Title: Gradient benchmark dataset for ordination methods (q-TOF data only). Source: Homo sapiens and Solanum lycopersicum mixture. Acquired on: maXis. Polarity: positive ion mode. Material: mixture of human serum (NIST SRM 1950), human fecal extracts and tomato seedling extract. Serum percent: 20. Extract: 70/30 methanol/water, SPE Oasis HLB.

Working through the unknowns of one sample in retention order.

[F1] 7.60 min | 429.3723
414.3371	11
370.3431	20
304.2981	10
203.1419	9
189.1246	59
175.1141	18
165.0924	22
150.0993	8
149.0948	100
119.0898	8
Ion formula probably C29H49O2+.

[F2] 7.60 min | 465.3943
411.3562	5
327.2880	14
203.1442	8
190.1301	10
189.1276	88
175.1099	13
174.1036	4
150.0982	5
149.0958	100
Likely formula C29H52O4 ([M+H]+, ion C29H53O4+). Estimated probability 0.76.
Peak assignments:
  327.2880 C20H39O3+
  189.1276 C13H17O+
  149.0958 C10H13O+

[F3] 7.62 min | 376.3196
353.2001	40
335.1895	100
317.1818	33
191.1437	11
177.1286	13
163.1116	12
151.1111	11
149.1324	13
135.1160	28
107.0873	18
Ion formula probably C24H42NO2+. Much of the strong signal is not assigned to this ion.

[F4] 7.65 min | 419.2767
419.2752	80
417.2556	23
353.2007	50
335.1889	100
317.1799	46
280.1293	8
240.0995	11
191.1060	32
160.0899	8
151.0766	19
Ion formula probably C25H39O5+. A better scan would help confirm this. Much of the strong signal is not assigned to this ion.

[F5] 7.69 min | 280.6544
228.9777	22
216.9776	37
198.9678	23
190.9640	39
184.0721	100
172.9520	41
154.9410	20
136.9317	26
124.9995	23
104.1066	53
Likely inorganic or metal-containing ion. A better scan would help confirm this. Estimated probability 0.76.

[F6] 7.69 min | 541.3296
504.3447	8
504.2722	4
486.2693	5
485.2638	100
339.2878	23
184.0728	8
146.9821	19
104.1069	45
Losses from the precursor: C4H8 to 485.2638. Fragments with one fitting formula: 104.1069 C5H14NO+. Formula: undetermined. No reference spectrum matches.

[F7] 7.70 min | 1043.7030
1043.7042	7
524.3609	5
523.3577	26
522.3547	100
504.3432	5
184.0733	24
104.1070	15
Ion formula C52H105N2O14P2+; adduct and structure open. Much of the strong signal is not assigned to this ion.

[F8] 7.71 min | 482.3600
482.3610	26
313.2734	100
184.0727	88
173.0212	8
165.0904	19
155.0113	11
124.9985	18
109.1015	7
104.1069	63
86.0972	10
Tentatively the lipid PC O-16:0 (C24H52NO6P, [M+H]+). Estimated probability 0.65.
Peak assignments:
  482.3610 precursor
  313.2734 C19H37O3+
  184.0727 C5H15NO4P+
  173.0212 C3H10O6P+
  165.0904 C10H13O2+
  124.9985 C2H6O4P+
  109.1015 C8H13+
  104.1069 C5H14NO+
  86.0972 C5H12N+

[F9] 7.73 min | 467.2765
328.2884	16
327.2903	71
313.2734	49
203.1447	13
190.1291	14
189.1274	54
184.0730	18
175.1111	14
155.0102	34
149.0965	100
Ion formula probably C22H44O8P+. This ion alone may not settle the call. Estimated probability 0.74.
Peak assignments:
  327.2903 C20H39O3+
  313.2734 C19H37O3+
  189.1274 C13H17O+
  184.0730 C9H12O4+•
  175.1111 C12H15O+
  155.0102 C3H8O5P+
  149.0965 C10H13O+

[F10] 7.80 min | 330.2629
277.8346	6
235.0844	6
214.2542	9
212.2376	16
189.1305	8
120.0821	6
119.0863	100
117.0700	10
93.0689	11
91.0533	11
Formula candidates: C18H36NO4+ 0.70. The first would be C18H35NO4 as [M+H]+. Under C18H36NO4+: fragments: 212.2376 C14H30N+, 119.0863 C9H11+, 117.0700 C9H9+, 93.0689 C7H9+, 91.0533 C7H7+. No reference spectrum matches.

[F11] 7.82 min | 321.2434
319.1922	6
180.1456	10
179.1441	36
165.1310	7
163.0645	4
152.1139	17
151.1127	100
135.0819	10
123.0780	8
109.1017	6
Ion formula C20H33O3+; adduct and structure open. A better scan would help confirm this.

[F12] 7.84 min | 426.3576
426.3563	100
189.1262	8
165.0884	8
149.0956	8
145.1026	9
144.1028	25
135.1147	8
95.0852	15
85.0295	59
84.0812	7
Ion formula C25H48NO4+; adduct and structure open.

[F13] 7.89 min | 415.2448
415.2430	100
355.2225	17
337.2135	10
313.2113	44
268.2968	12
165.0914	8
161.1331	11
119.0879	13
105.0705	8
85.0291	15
Ion formula probably C23H36NaO5+. A better scan would help confirm this. Estimated probability 0.89.
Peak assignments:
  415.2430 precursor
  355.2225 C21H32NaO3+
  313.2113 C19H30NaO2+
  165.0914 C10H13O2+
  161.1331 C12H17+
  105.0705 C8H9+
  85.0291 C4H5O2+

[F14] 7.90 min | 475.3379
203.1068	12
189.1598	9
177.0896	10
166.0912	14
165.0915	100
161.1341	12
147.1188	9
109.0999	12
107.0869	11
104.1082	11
Ion formula C29H47O5+; adduct and structure open. A better scan would help confirm this. Estimated probability 0.93.
Peak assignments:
  203.1068 C13H15O2+
  177.0896 C11H13O2+
  165.0915 C10H13O2+
  109.0999 C8H13+

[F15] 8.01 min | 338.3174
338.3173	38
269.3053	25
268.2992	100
Formula candidates: C20H40N3O+ 0.43. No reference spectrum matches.

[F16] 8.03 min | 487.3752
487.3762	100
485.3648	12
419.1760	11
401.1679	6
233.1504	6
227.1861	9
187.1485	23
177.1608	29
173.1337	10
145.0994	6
Ion formula probably C31H51O4+. A better scan would help confirm this.

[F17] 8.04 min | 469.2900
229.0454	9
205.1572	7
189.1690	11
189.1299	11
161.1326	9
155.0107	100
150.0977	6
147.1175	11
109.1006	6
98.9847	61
Ion formula probably C22H46O8P+. Estimated probability 0.72.
Peak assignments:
  229.0454 C6H14O7P+
  205.1572 C14H21O+
  161.1326 C12H17+
  155.0107 C3H8O5P+
  147.1175 C11H15+
  109.1006 C8H13+
  98.9847 H4O4P+

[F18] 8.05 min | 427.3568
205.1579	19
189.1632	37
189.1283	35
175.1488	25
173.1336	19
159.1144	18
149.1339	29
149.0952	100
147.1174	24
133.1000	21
Likely formula C29H46O2 ([M+H]+, ion C29H47O2+). Estimated probability 0.80.
Peak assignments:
  205.1579 C14H21O+
  189.1632 C14H21+
  189.1283 C13H17O+
  175.1488 C13H19+
  149.0952 C10H13O+
  147.1174 C11H15+
  133.1000 C10H13+

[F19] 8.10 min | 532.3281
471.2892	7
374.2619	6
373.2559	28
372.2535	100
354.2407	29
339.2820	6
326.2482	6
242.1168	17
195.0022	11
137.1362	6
Ion formula probably C28H47NNaO7+. A better scan would help confirm this. Estimated probability 0.62.
Peak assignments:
  372.2535 C23H34NO3+
  354.2407 C21H33NNaO2+
  326.2482 C22H32NO+
  242.1168 C15H16NO2+

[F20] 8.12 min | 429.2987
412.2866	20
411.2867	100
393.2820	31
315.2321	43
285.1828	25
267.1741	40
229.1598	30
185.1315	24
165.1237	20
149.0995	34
Likely formula C27H40O4 ([M+H]+, ion C27H41O4+). Estimated probability 0.88.
Peak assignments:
  411.2867 C27H39O3+
  315.2321 C21H31O2+
  285.1828 C19H25O2+
  267.1741 C19H23O+
  229.1598 C16H21O+
  185.1315 C14H17+

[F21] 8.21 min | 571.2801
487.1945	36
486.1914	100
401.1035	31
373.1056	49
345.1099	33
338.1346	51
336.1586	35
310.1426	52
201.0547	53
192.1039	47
Tentatively O=C(C1C=CC(c2ccc3c(c2)OCO3)C(C=Cc2ccc3c(c2)OCO3)C1C(=O)N1CCCCC1)N1CCCCC1 or a related isomer (C34H38N2O6, [M+H]+). Estimated probability 0.51.
Peak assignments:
  486.1914 C29H28NO6+
  401.1035 C24H17O6+
  373.1056 C23H17O5+
  336.1586 C21H22NO3+
  310.1426 C19H20NO3+
  201.0547 C12H9O3+
Candidates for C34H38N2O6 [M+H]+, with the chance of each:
  O=C(C1C=CC(c2ccc3c(c2)OCO3)C(C=Cc2ccc3c(c2)OCO3)C1C(=O)N1CCCCC1)N1CCCCC1, p=0.15
  O=C(C1C=CC(c2ccc3c(c2)OCO3)C(C(=O)N2CCCCC2)C1C=Cc1ccc2c(c1)OCO2)N1CCCCC1, p=0.13
  Pipercyclobutanamide A(rel), O=C(C=CC1C(C=Cc2ccc3c(c2)OCO3)C(C(=O)N2CCCCC2)C1c1ccc2c(c1)OCO2)N1CCCCC1, p=0.05
  O=C(C=CC1C(c2ccc3c(c2)OCO3)C=CC(C(=O)N2CCCCC2)C1c1ccc2c(c1)OCO2)N1CCCCC1, p=0.05
  O=C(C1C(C=Cc2ccc3c(c2)OCO3)C(C=Cc2ccc3c(c2)OCO3)C1C(=O)N1CCCCC1)N1CCCCC1, p=0.03
  none of these, p=0.59

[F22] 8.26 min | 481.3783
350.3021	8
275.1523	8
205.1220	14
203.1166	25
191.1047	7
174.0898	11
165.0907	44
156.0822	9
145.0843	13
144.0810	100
Likely formula C31H48N2O2 ([M+H]+, ion C31H49N2O2+). Estimated probability 0.71.
Peak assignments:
  350.3021 C22H40NO2+
  205.1220 C13H17O2+
  203.1166 C12H15N2O+
  174.0898 C11H12NO+
  165.0907 C10H13O2+
  144.0810 C10H10N+

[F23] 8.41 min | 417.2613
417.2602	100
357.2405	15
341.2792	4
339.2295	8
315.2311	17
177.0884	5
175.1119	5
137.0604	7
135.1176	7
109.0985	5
Ion formula probably C23H38NaO5+. Estimated probability 0.54.
Peak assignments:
  417.2602 precursor
  177.0884 C9H14NaO2+
  175.1119 C12H15O+
  137.0604 C8H9O2+
  135.1176 C10H15+

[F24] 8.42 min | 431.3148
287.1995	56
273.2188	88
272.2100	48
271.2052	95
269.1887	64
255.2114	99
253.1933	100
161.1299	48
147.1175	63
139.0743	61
Likely formula C27H42O4 ([M+H]+, ion C27H43O4+). Estimated probability 0.87.
Peak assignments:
  287.1995 C19H27O2+
  273.2188 C19H29O+
  271.2052 C19H27O+
  269.1887 C19H25O+
  255.2114 C19H27+
  253.1933 C19H25+
  147.1175 C11H15+
  139.0743 C8H11O2+

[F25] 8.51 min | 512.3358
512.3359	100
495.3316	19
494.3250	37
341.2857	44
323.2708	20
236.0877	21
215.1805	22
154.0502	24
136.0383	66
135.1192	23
Ion formula probably C31H46NO5+. A better scan would help confirm this. Estimated probability 0.76.
Peak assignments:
  512.3359 precursor
  495.3316 C31H45NO4+•
  494.3250 C31H44NO4+
  341.2857 C24H37O+
  323.2708 C24H35+
  215.1805 C16H23+
  154.0502 C7H8NO3+
  136.0383 C7H6NO2+
Candidates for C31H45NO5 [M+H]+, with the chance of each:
  CC(CCC(=O)Nc1ccc2c(c1)OCO2)C1CCC2C3C(O)CC4CC(O)CCC4(C)C3CCC12C, p=0.10
  CC(CCC(=O)Nc1ccc(O)c(C(=O)O)c1)C1CCC2C3C(O)CC4CCCCC4(C)C3CCC12C, p=0.04
  CC(CCC(=O)OCc1ccc([N+](=O)[O-])cc1)C1CCC2C3CCC4CC(O)CCC4(C)C3CCC12C, p=0.03
  none of these, p=0.83

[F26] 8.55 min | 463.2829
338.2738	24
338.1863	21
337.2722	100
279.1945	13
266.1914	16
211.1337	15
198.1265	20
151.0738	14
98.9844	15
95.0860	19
Tentatively CCCCCC=CCC=CCCCCCCCC(=O)OCC(O)COP(=O)(O)OCC or a related isomer (C23H43O7P, [M+H]+). Estimated probability 0.68.
Peak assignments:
  337.2722 C21H37O3+
  279.1945 C17H27O3+
  211.1337 C12H19O3+
  151.0738 C9H11O2+
  98.9844 H4O4P+
  95.0860 C7H11+
Candidates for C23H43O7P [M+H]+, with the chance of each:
  CCCCCC=CCC=CCCCCCCCC(=O)OCC(O)COP(=O)(O)OCC, p=0.68
  none of these, p=0.32

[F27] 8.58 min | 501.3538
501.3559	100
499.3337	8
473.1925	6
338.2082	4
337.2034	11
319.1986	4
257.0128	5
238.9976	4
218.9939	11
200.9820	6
Ion formula probably C29H50NaO5+. This ion alone may not settle the call.

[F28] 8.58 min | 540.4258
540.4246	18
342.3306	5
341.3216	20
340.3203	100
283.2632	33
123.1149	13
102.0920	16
Likely formula C31H57NO6 ([M+H]+, ion C31H58NO6+). Estimated probability 0.81.
Peak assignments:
  540.4246 precursor
  340.3203 C21H42NO2+
  283.2632 C18H35O2+
  102.0920 C5H12NO+
Candidates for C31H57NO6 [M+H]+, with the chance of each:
  CCCCCCCCCCCCCCCC(=O)OCCN1C(C)(C)CC(OC(=O)CCC(=O)O)CC1(C)C (in silico), p=0.23
  none of these, p=0.77

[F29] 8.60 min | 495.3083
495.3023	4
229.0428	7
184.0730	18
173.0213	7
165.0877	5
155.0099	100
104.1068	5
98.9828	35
Likely formula C24H47O8P ([M+H]+, ion C24H48O8P+). Estimated probability 0.92.
Peak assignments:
  495.3023 precursor
  184.0730 C9H12O4+•
  173.0213 C3H10O6P+
  155.0099 C3H8O5P+
  98.9828 H4O4P+

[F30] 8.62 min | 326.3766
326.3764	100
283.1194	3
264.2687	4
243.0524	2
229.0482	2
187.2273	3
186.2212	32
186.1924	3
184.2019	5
Likely Didecyl-dimethylammonium, CCCCCCCCCC[N+](C)(C)CCCCCCCCCC or a close isomer (C22H48N, [M]+). A better scan would help confirm this. Estimated probability 0.76.
Peak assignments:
  326.3764 precursor
  186.2212 C12H28N+
Candidates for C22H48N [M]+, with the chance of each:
  Didecyl-dimethylammonium, CCCCCCCCCC[N+](C)(C)CCCCCCCCCC, p=0.76
  none of these, p=0.24
